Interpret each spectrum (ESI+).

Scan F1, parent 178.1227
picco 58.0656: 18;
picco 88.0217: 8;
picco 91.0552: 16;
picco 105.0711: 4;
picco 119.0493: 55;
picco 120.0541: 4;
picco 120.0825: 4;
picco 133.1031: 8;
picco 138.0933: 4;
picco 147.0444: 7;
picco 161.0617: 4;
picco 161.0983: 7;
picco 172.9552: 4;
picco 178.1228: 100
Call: Ion C11H16NO+, likely [M+H]+ of C11H15NO; structure open. A better scan would help confirm this. (p = 0.88). Elutes at 2.7 min.
Assigned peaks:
  58.0656 C3H8N+
  91.0552 C7H7+ (loss of C4H9NO)
  119.0493 C8H7O+ (loss of C3H9N)
  178.1228 C11H16NO+ precursor

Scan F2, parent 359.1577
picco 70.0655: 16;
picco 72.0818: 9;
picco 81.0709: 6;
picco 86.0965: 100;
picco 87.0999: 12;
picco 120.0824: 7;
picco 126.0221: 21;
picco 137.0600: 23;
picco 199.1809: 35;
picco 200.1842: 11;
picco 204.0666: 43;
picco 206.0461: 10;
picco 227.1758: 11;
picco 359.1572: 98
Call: Ion C17H24N2NaO5+, likely [M+Na]+ of C17H24N2O5; structure open. A better scan would help confirm this. (p = 0.72). Elutes at 2.7 min.
Assigned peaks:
  70.0655 C4H8N+
  72.0818 C4H10N+
  81.0709 C6H9+
  86.0965 C5H12N+
  137.0600 C8H9O2+
  204.0666 C11H10NO3+
  206.0461 C10H8NO4+
  359.1572 C17H24N2NaO5+ precursor

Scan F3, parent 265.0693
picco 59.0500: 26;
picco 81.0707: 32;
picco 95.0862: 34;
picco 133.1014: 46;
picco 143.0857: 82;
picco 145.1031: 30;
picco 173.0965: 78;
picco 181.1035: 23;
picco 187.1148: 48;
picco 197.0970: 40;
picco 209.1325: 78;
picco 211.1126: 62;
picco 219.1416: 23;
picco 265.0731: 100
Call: By mass alone: 95.0862 C7H11+, 81.0707 C6H9+, 59.0500 C3H7O+. Elutes at 2.8 min.

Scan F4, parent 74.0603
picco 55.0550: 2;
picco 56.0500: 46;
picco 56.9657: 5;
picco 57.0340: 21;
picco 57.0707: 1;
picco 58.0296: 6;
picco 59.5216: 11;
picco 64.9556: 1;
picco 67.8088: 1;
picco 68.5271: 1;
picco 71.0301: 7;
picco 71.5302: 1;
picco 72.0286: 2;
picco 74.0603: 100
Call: Ion C3H8NO+, likely [M+H]+ of C3H7NO; structure open. (p = 0.99). Elutes at 2.7 min.
Possible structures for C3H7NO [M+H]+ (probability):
  Aminoacetone, CC(=O)CN 0.27
  Propanamide, CCC(N)=O 0.04
  3-Aminopropanal, NCCC=O 0.03
  none of these 0.66
Assigned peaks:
  56.0500 C3H6N+ (loss of H2O)
  57.0340 C3H5O+ (loss of NH3)
  58.0296 C2H4NO+ (loss of CH4)
  74.0603 C3H8NO+ precursor

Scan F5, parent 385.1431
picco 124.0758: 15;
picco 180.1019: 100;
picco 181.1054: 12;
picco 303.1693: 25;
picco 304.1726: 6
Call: Candidate ion formulas, none certain: C17H25N2O6S+ (score 0.30, explains 88%). Elutes at 2.8 min.

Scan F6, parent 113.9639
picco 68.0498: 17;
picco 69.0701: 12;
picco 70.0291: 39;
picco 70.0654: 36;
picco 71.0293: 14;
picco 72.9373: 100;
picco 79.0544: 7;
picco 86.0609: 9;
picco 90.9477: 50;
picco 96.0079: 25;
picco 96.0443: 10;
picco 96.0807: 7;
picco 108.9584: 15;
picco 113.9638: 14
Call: Likely iron adduct ion: FeC2H4NO+. (p = 0.97). Elutes at 2.7 min.

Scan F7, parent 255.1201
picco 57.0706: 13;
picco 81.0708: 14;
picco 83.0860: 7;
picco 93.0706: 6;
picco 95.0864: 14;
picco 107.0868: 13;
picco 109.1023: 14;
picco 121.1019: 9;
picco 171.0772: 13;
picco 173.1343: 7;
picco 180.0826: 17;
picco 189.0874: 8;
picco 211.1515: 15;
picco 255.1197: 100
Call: By mass alone: 95.0864 C7H11+, 93.0706 C7H9+, 83.0860 C6H11+, 81.0708 C6H9+, 57.0706 C4H9+. Elutes at 2.8 min.

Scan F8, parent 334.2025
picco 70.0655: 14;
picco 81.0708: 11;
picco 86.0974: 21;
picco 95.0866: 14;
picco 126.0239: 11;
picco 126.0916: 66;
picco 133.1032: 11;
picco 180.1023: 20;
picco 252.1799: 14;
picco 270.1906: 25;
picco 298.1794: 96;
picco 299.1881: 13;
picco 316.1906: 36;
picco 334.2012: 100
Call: Tentative composition C19H28NO4+. A better scan would help confirm this. (p = 0.77). Elutes at 2.7 min.
Assigned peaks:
  70.0655 C4H8N+
  81.0708 C6H9+
  86.0974 C5H12N+
  95.0866 C7H11+
  126.0916 C7H12NO+
  180.1023 C10H14NO2+
  298.1794 C19H24NO2+ (loss of 2 H2O)
  299.1881 C19H25NO2+•
  316.1906 C19H26NO3+ (loss of H2O)
  334.2012 C19H28NO4+ precursor

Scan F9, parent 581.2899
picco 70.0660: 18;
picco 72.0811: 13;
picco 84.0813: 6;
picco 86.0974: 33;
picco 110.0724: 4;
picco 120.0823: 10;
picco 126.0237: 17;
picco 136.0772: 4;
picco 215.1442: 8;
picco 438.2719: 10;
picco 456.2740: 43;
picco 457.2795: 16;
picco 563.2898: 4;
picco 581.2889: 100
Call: By mass alone: 86.0974 C5H12N+, 84.0813 C5H10N+, 72.0811 C4H10N+, 70.0660 C4H8N+. Elutes at 2.7 min.

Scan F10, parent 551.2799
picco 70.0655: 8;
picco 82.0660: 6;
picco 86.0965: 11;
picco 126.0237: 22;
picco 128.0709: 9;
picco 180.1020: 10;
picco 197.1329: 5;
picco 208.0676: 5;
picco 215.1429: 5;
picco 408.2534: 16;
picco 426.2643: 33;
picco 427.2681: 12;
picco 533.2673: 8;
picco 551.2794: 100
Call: Precursor loses H2O to 533.2673. By mass alone: 86.0965 C5H12N+, 82.0660 C5H8N+, 70.0655 C4H8N+. Elutes at 2.8 min.

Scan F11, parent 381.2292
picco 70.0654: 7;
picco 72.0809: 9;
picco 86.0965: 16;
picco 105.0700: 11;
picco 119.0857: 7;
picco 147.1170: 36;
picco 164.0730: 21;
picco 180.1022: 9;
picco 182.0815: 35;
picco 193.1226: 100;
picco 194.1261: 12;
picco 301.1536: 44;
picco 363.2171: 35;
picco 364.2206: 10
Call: By mass alone: 147.1170 C11H15+, 119.0857 C9H11+, 105.0700 C8H9+, 86.0965 C5H12N+, 72.0809 C4H10N+, 70.0654 C4H8N+. Elutes at 2.7 min.

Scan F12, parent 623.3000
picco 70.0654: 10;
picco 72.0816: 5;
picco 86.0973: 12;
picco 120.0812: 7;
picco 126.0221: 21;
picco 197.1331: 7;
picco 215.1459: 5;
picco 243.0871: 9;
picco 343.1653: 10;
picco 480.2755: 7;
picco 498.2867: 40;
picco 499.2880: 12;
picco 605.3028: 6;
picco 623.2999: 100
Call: By mass alone: 120.0812 C8H10N+, 86.0973 C5H12N+, 72.0816 C4H10N+, 70.0654 C4H8N+. Elutes at 2.8 min.

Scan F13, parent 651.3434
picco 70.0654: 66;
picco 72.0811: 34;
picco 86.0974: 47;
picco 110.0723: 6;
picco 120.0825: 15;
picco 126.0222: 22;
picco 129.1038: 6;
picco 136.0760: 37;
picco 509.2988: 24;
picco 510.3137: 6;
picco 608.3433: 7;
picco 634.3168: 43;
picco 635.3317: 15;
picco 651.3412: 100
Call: Precursor loses NH3 to 634.3168. By mass alone: 86.0974 C5H12N+, 72.0811 C4H10N+, 70.0654 C4H8N+. Elutes at 2.7 min.

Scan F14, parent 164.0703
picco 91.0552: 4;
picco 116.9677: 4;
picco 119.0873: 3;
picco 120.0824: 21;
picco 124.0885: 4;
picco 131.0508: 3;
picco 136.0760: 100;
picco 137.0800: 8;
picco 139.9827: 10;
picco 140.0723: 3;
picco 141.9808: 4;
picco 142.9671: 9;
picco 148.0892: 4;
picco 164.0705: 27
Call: Tentatively Tyrosine, NC(Cc1ccc(O)cc1)C(=O)O or a related isomer (C9H11NO3, [M+H-H2O]+). (p = 0.58). Elutes at 2.7 min.
Possible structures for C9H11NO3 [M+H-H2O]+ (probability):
  Tyrosine, NC(Cc1ccc(O)cc1)C(=O)O 0.07
  3-Hydroxyphenylalanine, NC(Cc1cccc(O)c1)C(=O)O 0.03
  none of these 0.90
Assigned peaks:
  91.0552 C7H7+ (loss of C2H3NO2)
  136.0760 C8H10NO+ (loss of CO)
  164.0705 C9H10NO2+ precursor

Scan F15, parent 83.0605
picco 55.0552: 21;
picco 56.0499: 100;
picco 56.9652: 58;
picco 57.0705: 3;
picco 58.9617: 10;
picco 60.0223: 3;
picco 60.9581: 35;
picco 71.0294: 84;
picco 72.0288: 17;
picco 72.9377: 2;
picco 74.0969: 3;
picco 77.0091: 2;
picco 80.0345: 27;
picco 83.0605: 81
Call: Composition C4H7N2+; not identified further. A better scan would help confirm this. Some main peaks are unassigned, so the spectrum may be mixed. Elutes at 2.7 min.

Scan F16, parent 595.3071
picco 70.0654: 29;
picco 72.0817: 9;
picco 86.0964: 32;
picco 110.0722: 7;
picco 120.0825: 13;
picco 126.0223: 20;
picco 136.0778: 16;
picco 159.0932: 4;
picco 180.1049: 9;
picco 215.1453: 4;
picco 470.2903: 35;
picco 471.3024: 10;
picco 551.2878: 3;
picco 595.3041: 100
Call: By mass alone: 86.0964 C5H12N+, 72.0817 C4H10N+, 70.0654 C4H8N+. Elutes at 2.8 min.

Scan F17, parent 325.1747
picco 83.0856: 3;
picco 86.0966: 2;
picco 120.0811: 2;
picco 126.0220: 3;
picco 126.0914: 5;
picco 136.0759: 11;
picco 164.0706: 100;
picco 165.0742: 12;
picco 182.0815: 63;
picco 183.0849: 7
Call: Tentative composition C16H25N2O5+. This spectrum alone may not be enough to confirm it. (p = 0.63). Elutes at 2.7 min.
Assigned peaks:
  126.0914 C7H12NO+
  136.0759 C8H10NO+
  164.0706 C9H10NO2+
  182.0815 C9H12NO3+

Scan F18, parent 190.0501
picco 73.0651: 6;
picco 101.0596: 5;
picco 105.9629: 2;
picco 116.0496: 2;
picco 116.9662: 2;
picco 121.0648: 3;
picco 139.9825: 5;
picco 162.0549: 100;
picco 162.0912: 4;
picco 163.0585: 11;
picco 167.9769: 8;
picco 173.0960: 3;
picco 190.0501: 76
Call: [M+H]+ of C10H7NO3, probably Kynurenic acid, O=C(O)c1cc(=O)c2ccccc2[nH]1. Class: Quinolines and derivatives. A better scan would help confirm this. (p = 0.72). Elutes at 2.7 min.
Possible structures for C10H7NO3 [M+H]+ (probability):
  Kynurenic acid, O=C(O)c1cc(=O)c2ccccc2[nH]1 0.72
  none of these 0.28
Assigned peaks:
  162.0549 C9H8NO2+ (loss of CO)
  190.0501 C10H8NO3+ precursor

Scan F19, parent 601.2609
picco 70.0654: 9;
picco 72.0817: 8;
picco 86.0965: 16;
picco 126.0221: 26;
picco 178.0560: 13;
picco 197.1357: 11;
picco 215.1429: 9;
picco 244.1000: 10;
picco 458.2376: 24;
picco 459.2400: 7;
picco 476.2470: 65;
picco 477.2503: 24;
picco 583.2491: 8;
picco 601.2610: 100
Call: Precursor loses H2O to 583.2491. By mass alone: 86.0965 C5H12N+, 72.0817 C4H10N+, 70.0654 C4H8N+. Elutes at 2.7 min.

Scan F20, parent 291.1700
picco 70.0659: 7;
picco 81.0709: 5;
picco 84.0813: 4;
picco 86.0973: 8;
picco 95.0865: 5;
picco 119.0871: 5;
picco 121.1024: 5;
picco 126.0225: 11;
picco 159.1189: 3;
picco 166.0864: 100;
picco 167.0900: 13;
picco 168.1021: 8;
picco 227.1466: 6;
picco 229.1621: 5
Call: Tentative composition C19H24NaO+. Another ion of the same compound would help confirm this. Some main peaks are unassigned, so the spectrum may be mixed. Elutes at 2.7 min.

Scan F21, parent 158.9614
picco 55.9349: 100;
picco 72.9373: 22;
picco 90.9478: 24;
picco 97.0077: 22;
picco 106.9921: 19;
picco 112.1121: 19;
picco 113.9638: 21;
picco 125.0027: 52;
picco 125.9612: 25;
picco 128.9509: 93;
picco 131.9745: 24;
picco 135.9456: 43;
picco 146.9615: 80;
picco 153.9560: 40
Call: Reads as inorganic or metal-containing ion. (p = 0.80). Elutes at 2.7 min.

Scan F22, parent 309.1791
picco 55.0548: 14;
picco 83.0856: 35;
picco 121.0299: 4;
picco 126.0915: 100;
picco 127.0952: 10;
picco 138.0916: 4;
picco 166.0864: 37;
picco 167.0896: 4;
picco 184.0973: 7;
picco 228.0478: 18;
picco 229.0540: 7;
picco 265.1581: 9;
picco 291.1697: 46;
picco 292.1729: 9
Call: Candidate ion formulas, none certain: C16H25N2O4+ (score 0.77, explains 63%). Top candidate: [M+H]+ of C16H24N2O4. If C16H25N2O4+: assigned ions: 291.1697 C16H23N2O3+, 184.0973 C9H14NO3+, 166.0864 C9H12NO2+, 138.0916 C8H12NO+, 126.0915 C7H12NO+, 83.0856 C6H11+, 55.0548 C4H7+. Precursor loses H2O to 291.1697. Elutes at 2.8 min.

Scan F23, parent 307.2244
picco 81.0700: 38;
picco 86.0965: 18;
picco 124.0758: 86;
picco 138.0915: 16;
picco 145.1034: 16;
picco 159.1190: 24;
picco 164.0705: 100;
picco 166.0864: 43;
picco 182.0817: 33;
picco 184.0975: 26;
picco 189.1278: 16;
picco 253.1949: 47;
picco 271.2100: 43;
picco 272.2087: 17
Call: By mass alone: 86.0965 C5H12N+, 81.0700 C6H9+. Elutes at 2.7 min.

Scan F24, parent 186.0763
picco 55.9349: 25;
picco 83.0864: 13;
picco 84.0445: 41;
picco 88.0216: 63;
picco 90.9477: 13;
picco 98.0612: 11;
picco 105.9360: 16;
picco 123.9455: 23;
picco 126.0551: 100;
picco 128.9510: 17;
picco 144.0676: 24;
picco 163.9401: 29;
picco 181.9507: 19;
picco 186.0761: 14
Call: Composition C8H12NO4+; not identified further. Some main peaks are unassigned, so the spectrum may be mixed. Elutes at 2.7 min.

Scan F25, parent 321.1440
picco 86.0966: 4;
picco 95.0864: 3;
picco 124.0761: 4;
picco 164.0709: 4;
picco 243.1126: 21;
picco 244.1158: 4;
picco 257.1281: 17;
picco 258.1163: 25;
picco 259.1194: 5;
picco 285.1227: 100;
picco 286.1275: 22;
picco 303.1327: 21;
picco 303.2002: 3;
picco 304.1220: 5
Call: Ion C16H21N2O5+, likely [M+H]+ of C16H20N2O5; structure open. (p = 0.90). Elutes at 2.8 min.
Assigned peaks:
  124.0761 C7H10NO+
  164.0709 C9H10NO2+
  243.1126 C14H15N2O2+ (loss of C2H6O3)
  257.1281 C15H17N2O2+ (loss of CH2O2 + H2O)
  285.1227 C16H17N2O3+ (loss of 2 H2O)
  303.1327 C16H19N2O4+ (loss of H2O)

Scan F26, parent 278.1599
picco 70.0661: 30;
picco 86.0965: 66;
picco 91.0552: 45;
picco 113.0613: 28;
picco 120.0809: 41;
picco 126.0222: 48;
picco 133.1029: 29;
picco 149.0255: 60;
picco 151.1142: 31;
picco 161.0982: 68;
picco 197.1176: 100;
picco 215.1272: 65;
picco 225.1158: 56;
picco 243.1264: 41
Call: Composition C12H24NO6+; not identified further. A better scan would help confirm this. Elutes at 2.7 min.

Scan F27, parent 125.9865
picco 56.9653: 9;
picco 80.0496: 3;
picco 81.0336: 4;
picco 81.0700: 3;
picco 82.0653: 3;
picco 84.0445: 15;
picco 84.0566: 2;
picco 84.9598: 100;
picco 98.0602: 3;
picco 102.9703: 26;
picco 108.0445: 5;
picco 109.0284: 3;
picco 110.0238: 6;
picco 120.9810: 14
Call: Likely calcium adduct ion: CaC3H4NO2+. (p = 0.65). Elutes at 2.7 min.

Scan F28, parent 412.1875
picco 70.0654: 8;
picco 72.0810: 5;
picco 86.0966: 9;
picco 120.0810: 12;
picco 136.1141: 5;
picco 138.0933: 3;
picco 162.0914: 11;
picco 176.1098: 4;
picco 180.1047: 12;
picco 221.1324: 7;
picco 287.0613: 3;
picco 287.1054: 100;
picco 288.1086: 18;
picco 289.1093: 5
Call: By mass alone: 120.0810 C8H10N+, 86.0966 C5H12N+, 70.0654 C4H8N+. Elutes at 2.7 min.

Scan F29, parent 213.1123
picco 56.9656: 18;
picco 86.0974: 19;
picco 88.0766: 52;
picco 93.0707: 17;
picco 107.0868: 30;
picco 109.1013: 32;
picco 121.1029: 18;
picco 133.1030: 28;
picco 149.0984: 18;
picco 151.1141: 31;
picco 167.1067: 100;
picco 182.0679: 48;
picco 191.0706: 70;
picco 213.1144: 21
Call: Precursor loses CH2O2 to 167.1067. By mass alone: 109.1013 C8H13+, 93.0707 C7H9+, 88.0766 C4H10NO+. Elutes at 2.7 min.

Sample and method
Organism: Mus musculus
Acquired on: Q-Exactive
Preparation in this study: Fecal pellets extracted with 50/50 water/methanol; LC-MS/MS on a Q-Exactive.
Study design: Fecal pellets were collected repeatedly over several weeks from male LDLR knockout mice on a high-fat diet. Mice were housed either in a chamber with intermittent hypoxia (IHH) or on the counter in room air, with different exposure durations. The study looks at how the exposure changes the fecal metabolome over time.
Sample metadata: time: collection 16; cage: 1; genotype: LDLR knockout; treatment: intermittent hypoxia (IHH); setting: In chamber; material: feces; dose: 8 weeks; extract: 50/50 water/methanol; medium: high-fat diet; latitude and longitude as deposited: 32.84 N, 117.26 W
Dataset: Mouse Fecal Metabolites
